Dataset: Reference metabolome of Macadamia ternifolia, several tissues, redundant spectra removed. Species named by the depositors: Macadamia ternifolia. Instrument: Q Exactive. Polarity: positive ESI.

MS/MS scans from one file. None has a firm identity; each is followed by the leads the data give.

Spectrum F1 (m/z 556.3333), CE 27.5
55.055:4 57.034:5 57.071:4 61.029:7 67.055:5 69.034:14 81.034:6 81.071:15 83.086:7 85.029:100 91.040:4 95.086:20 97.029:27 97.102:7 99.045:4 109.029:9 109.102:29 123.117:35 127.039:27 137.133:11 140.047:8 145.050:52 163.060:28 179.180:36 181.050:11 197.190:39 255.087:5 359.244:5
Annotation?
Tentatively CC(CCC1C(C)CC(OC2OC(CO)C(O)C(O)C2O)CC1(C)C)OC1OC(CO)C(O)C(O)C1O or a related isomer (C25H46O12, [M+NH4]+). Confidence 0.51.
Peak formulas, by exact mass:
359.244 = C19H35O6+ loss of C6H15NO6
255.087 = C12H15O6+
197.190 = C13H25O+
181.050 = C9H9O4+
179.180 = C13H23+
163.060 = C6H11O5+
145.050 = C6H9O4+
137.133 = C10H17+
127.039 = C6H7O3+
123.117 = C9H15+
109.102 = C8H13+
109.029 = C6H5O2+
99.045 = C5H7O2+
97.102 = C7H13+
97.029 = C5H5O2+
95.086 = C7H11+
91.040 = C3H7O3+
85.029 = C4H5O2+
83.086 = C6H11+
81.071 = C6H9+
81.034 = C5H5O+
69.034 = C4H5O+
67.055 = C5H7+
61.029 = C2H5O2+
57.034 = C3H5O+
55.055 = C4H7+

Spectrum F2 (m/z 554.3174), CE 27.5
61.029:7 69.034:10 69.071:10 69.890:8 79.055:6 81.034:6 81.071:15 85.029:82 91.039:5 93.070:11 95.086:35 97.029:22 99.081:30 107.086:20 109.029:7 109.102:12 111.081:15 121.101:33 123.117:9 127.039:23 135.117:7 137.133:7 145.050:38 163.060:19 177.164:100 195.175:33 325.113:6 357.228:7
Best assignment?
Tentatively CC1=C(CCC(C)OC2OC(CO)C(O)C(O)C2O)C(C)(C)CC(OC2OC(CO)C(O)C(O)C2O)C1 or a related isomer (C25H44O12, [M+NH4]+). Confidence 0.50.
Peak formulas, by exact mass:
357.228 = C19H33O6+ loss of C6H15NO6
325.113 = C12H21O10+
195.175 = C13H23O+
177.164 = C13H21+
163.060 = C6H11O5+
145.050 = C6H9O4+
137.133 = C10H17+
135.117 = C10H15+
127.039 = C6H7O3+
123.117 = C9H15+
121.101 = C9H13+
111.081 = C7H11O+
109.102 = C8H13+
109.029 = C6H5O2+
107.086 = C8H11+
99.081 = C6H11O+
97.029 = C5H5O2+
95.086 = C7H11+
93.070 = C7H9+
91.039 = C3H7O3+
85.029 = C4H5O2+
81.071 = C6H9+
81.034 = C5H5O+
79.055 = C6H7+
69.071 = C5H9+
69.034 = C4H5O+
61.029 = C2H5O2+

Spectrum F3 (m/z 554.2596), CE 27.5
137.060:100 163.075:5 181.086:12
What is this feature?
Likely formula C27H36O11 ([M+NH4]+, ion C27H40NO11+). Confidence 0.89.
Peak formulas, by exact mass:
181.086 = C10H13O3+
163.075 = C10H11O2+
137.060 = C8H9O2+

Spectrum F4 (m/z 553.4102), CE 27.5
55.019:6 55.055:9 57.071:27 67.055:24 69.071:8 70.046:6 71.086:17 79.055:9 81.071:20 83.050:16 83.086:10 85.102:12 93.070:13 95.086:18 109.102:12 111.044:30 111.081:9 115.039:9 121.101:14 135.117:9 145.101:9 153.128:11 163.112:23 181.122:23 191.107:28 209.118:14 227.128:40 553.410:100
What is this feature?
Formula candidates: C32H57O7+ 0.76. The first would be C32H56O7 as [M+H]+. If C32H57O7+: assigned ions: 227.128 C12H19O4+, 209.118 C12H17O3+, 191.107 C12H15O2+, 181.122 C11H17O2+, 163.112 C11H15O+, 153.128 C10H17O+, 145.101 C11H13+, 135.117 C10H15+, 121.101 C9H13+, 115.039 C5H7O3+, 111.081 C7H11O+, 111.044 C6H7O2+, 109.102 C8H13+, 95.086 C7H11+, 93.070 C7H9+, 85.102 C6H13+, 83.086 C6H11+, 83.050 C5H7O+, 81.071 C6H9+, 79.055 C6H7+, 71.086 C5H11+, 69.071 C5H9+, 67.055 C5H7+, 57.071 C4H9+, 55.055 C4H7+, 55.019 C3H3O+.

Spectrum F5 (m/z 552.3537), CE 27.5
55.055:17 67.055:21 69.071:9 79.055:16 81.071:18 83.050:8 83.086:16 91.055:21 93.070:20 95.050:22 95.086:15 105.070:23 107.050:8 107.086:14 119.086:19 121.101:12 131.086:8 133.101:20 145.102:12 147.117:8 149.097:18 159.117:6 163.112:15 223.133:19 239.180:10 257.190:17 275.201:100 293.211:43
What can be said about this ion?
Tentative composition C30H50NO8+. Confidence 0.78.
Peak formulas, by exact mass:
293.211 = C18H29O3+
275.201 = C18H27O2+
257.190 = C18H25O+
239.180 = C18H23+
223.133 = C13H19O3+
163.112 = C11H15O+
159.117 = C12H15+
149.097 = C10H13O+
147.117 = C11H15+
145.102 = C11H13+
133.101 = C10H13+
131.086 = C10H11+
121.101 = C9H13+
119.086 = C9H11+
107.086 = C8H11+
107.050 = C7H7O+
105.070 = C8H9+
95.086 = C7H11+
95.050 = C6H7O+
93.070 = C7H9+
91.055 = C7H7+
83.086 = C6H11+
83.050 = C5H7O+
81.071 = C6H9+
79.055 = C6H7+
69.071 = C5H9+
67.055 = C5H7+
55.055 = C4H7+

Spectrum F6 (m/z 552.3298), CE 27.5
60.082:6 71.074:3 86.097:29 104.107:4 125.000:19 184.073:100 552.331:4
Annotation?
Tentatively the lipid PC 18:1;O (C26H50NO9P, [M+H]+). Confidence 0.74.
Peak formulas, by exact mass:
552.331 = C26H51NO9P+ precursor
184.073 = C5H15NO4P+
125.000 = C2H6O4P+
86.097 = C5H12N+
60.082 = C3H10N+

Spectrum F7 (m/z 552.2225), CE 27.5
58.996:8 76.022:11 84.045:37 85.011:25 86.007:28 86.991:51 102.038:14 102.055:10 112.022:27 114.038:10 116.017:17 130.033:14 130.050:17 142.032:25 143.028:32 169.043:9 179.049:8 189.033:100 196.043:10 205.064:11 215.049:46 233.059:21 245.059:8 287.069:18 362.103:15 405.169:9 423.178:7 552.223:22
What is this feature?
Tentative composition C22H38N3O11S+. Confidence 0.56.
Peak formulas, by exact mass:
552.223 = C22H38N3O11S+ precursor
423.178 = C20H27N2O8+ loss of C2H11NO3S
405.169 = C17H29N2O7S+ loss of C5H9NO4
362.103 = C13H20N3O7S+ loss of C9H18O4
233.059 = C8H13N2O4S+
205.064 = C7H13N2O3S+
196.043 = C9H10NO2S+
169.043 = C7H9N2OS+
143.028 = C5H7N2OS+
142.032 = C6H8NOS+
130.050 = C5H8NO3+
130.033 = C5H8NOS+
116.017 = C4H6NOS+
114.038 = C5H8NS+
112.022 = C5H6NS+
102.055 = C4H8NO2+
102.038 = C4H8NS+
86.991 = C3H3OS+
86.007 = C3H4NS+
85.011 = C4H5S+
84.045 = C4H6NO+
76.022 = C2H6NS+
58.996 = C2H3S+

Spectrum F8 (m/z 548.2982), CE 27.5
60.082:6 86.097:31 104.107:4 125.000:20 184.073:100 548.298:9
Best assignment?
Formula candidates: C26H47NO9P+ 0.81; C28H47KNO7+ 0.12. The first would be C26H46NO9P as [M+H]+. If C26H47NO9P+: fragments: 184.073 C5H15NO4P+, 125.000 C2H6O4P+, 86.097 C5H12N+, 60.082 C3H10N+.

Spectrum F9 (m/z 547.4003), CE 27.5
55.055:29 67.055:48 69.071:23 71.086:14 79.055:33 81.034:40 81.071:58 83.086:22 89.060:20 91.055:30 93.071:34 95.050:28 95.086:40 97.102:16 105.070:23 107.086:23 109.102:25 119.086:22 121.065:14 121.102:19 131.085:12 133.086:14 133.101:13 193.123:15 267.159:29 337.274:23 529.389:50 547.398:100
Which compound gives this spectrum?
Tentative composition C33H55O6+. Confidence 0.85.
Peak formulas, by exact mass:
547.398 = C33H55O6+ precursor
529.389 = C33H53O5+ loss of H2O
337.274 = C21H37O3+
267.159 = C15H23O4+
193.123 = C12H17O2+
133.101 = C10H13+
131.085 = C10H11+
121.102 = C9H13+
121.065 = C8H9O+
119.086 = C9H11+
109.102 = C8H13+
107.086 = C8H11+
105.070 = C8H9+
97.102 = C7H13+
95.086 = C7H11+
95.050 = C6H7O+
93.071 = C7H9+
91.055 = C7H7+
83.086 = C6H11+
81.071 = C6H9+
81.034 = C5H5O+
79.055 = C6H7+
71.086 = C5H11+
69.071 = C5H9+
67.055 = C5H7+
55.055 = C4H7+

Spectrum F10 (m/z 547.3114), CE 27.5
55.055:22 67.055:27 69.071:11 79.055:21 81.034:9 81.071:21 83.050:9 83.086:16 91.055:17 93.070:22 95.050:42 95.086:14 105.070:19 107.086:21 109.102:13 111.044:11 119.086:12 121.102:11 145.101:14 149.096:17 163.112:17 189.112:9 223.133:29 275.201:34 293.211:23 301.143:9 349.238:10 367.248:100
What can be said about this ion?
Likely formula C27H46O11 ([M+H]+, ion C27H47O11+). Confidence 0.86.
Peak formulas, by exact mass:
367.248 = C21H35O5+ loss of C6H12O6
349.238 = C21H33O4+ loss of C6H14O7
293.211 = C18H29O3+
275.201 = C18H27O2+
223.133 = C13H19O3+
189.112 = C9H17O4+
163.112 = C11H15O+
149.096 = C10H13O+
145.101 = C11H13+
121.102 = C9H13+
119.086 = C9H11+
111.044 = C6H7O2+
109.102 = C8H13+
107.086 = C8H11+
105.070 = C8H9+
95.086 = C7H11+
95.050 = C6H7O+
93.070 = C7H9+
91.055 = C7H7+
83.086 = C6H11+
83.050 = C5H7O+
81.071 = C6H9+
81.034 = C5H5O+
79.055 = C6H7+
69.071 = C5H9+
67.055 = C5H7+
55.055 = C4H7+

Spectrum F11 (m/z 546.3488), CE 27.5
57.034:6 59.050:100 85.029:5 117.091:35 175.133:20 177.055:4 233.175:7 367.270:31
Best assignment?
By mass alone: 117.091 C6H13O2+, 85.029 C4H5O2+.

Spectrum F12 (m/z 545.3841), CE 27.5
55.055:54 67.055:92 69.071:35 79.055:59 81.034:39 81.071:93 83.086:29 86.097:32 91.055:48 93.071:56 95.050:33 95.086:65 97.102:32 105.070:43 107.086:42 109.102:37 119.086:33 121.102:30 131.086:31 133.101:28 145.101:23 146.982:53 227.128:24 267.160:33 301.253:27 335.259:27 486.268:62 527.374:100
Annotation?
Mass differences fit H2O to 527.374. By mass alone: 145.101 C11H13+, 133.101 C10H13+, 131.086 C10H11+, 121.102 C9H13+, 119.086 C9H11+, 109.102 C8H13+, 107.086 C8H11+, 105.070 C8H9+, 97.102 C7H13+, 95.086 C7H11+, 95.050 C6H7O+, 93.071 C7H9+, 91.055 C7H7+, 86.097 C5H12N+, 83.086 C6H11+, 81.071 C6H9+, 81.034 C5H5O+, 79.055 C6H7+. Commonly read as 91.055 (benzyl or tropylium), 86.097 (leucine or isoleucine immonium), though other structures fit.

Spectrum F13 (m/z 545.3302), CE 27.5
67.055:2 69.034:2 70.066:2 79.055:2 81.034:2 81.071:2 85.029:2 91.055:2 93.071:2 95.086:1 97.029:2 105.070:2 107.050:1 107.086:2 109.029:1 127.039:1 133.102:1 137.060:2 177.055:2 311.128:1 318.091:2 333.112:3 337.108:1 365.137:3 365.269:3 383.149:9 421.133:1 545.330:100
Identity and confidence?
By mass alone: 137.060 C8H9O2+, 133.102 C10H13+, 127.039 C6H7O3+, 109.029 C6H5O2+, 107.086 C8H11+, 105.070 C8H9+, 97.029 C5H5O2+, 95.086 C7H11+, 93.071 C7H9+, 91.055 C7H7+, 85.029 C4H5O2+, 81.071 C6H9+. Commonly read as 91.055 (benzyl or tropylium), though other structures fit.

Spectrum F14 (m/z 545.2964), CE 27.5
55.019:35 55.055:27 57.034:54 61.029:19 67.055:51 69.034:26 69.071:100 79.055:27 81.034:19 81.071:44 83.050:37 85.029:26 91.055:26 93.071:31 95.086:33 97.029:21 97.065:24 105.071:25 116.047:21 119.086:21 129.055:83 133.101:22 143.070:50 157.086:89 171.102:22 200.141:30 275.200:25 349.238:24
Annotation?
By mass alone: 171.102 C9H15O3+, 157.086 C8H13O3+, 143.070 C7H11O3+, 133.101 C10H13+, 129.055 C6H9O3+, 119.086 C9H11+, 105.071 C8H9+, 97.065 C6H9O+, 95.086 C7H11+, 93.071 C7H9+, 91.055 C7H7+, 83.050 C5H7O+, 81.034 C5H5O+. Commonly read as 91.055 (benzyl or tropylium), though other structures fit.

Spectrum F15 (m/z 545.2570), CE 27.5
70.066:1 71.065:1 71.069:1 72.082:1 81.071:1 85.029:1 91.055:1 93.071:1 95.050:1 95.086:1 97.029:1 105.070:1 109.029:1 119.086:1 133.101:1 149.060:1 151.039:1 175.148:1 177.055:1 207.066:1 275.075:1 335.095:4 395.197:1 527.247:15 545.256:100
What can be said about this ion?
Tentative composition C24H42NaO12+. Confidence 0.54.
Peak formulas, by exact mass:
545.256 = C24H42NaO12+ precursor
527.247 = C24H40NaO11+ loss of H2O
335.095 = C11H20NaO10+
275.075 = C9H16NaO8+
207.066 = C11H11O4+
177.055 = C10H9O3+
175.148 = C13H19+
151.039 = C8H7O3+
149.060 = C9H9O2+
133.101 = C10H13+
105.070 = C8H9+
95.086 = C7H11+
85.029 = C4H5O2+

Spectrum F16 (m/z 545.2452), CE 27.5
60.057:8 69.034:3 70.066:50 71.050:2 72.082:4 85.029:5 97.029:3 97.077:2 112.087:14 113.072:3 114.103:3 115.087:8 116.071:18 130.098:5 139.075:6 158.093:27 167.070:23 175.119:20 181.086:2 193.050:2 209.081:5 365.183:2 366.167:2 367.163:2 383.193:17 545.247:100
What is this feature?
Mass differences fit C6H10O5 to 383.193. By mass alone: 158.093 C6H12N3O2+, 130.098 C5H12N3O+, 116.071 C5H10NO2+, 115.087 C5H11N2O+, 114.103 C5H12N3+, 113.072 C5H9N2O+, 112.087 C5H10N3+, 97.029 C5H5O2+, 85.029 C4H5O2+.

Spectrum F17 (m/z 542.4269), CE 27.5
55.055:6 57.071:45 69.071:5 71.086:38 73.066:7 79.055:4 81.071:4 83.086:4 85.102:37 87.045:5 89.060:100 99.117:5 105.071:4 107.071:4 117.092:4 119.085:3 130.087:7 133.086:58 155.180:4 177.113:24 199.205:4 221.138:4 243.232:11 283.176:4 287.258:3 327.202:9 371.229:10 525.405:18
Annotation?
Tentatively CCCCCCCCCCCOCCOCCOCCOCCOCCOCCOCCOCCO or a related isomer (C27H56O9, [M+NH4]+). Confidence 0.58.
Chance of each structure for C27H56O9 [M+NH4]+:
CCCCCCCCCCCOCCOCCOCCOCCOCCOCCOCCOCCO 0.58
none of these 0.42
Peak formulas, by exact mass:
371.229 = C16H35O9+ loss of C11H25N
327.202 = C14H31O8+
243.232 = C15H31O2+
199.205 = C13H27O+
177.113 = C8H17O4+
133.086 = C6H13O3+
117.092 = C6H13O2+
107.071 = C4H11O3+
99.117 = C7H15+
89.060 = C4H9O2+
87.045 = C4H7O2+
85.102 = C6H13+
83.086 = C6H11+
81.071 = C6H9+
73.066 = C4H9O+
71.086 = C5H11+
69.071 = C5H9+
57.071 = C4H9+
55.055 = C4H7+

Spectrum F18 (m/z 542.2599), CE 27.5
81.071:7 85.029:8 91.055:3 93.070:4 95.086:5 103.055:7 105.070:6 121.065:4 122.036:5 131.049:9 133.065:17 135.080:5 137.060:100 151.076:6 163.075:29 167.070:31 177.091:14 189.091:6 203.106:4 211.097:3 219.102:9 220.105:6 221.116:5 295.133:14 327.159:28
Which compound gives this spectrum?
Tentatively Secoisolariciresinol monoglucoside, COc1cc(CC(CO)C(COC2OC(CO)C(O)C(O)C2O)Cc2ccc(O)c(OC)c2)ccc1O or a related isomer (C26H36O11, [M+NH4]+). Confidence 0.51.
Chance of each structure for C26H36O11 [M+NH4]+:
Secoisolariciresinol monoglucoside, COc1cc(CC(CO)C(COC2OC(CO)C(O)C(O)C2O)Cc2ccc(O)c(OC)c2)ccc1O 0.21
COc1cc(CC(CO)C(CO)Cc2ccc(OC3OC(CO)C(O)C(O)C3O)c(OC)c2)ccc1O 0.03
none of these 0.76
Peak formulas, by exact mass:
295.133 = C19H19O3+
219.102 = C13H15O3+
189.091 = C12H13O2+
177.091 = C11H13O2+
167.070 = C9H11O3+
163.075 = C10H11O2+
151.076 = C9H11O2+
137.060 = C8H9O2+
135.080 = C9H11O+
133.065 = C9H9O+
131.049 = C9H7O+
121.065 = C8H9O+
105.070 = C8H9+
103.055 = C8H7+
95.086 = C7H11+
85.029 = C4H5O2+
81.071 = C6H9+

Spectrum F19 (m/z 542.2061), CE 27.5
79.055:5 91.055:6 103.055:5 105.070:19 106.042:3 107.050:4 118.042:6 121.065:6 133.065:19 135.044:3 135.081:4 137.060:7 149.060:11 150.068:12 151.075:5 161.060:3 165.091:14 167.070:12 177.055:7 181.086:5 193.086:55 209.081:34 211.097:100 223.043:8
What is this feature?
Tentative composition C25H36NO10S+. Confidence 0.81.
Peak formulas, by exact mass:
223.043 = C11H11O3S+
211.097 = C11H15O4+
209.081 = C11H13O4+
193.086 = C11H13O3+
181.086 = C10H13O3+
177.055 = C10H9O3+
167.070 = C9H11O3+
165.091 = C10H13O2+
151.075 = C9H11O2+
150.068 = C9H10O2+•
149.060 = C9H9O2+
137.060 = C8H9O2+
133.065 = C9H9O+
121.065 = C8H9O+
105.070 = C8H9+
103.055 = C8H7+
91.055 = C7H7+
79.055 = C6H7+
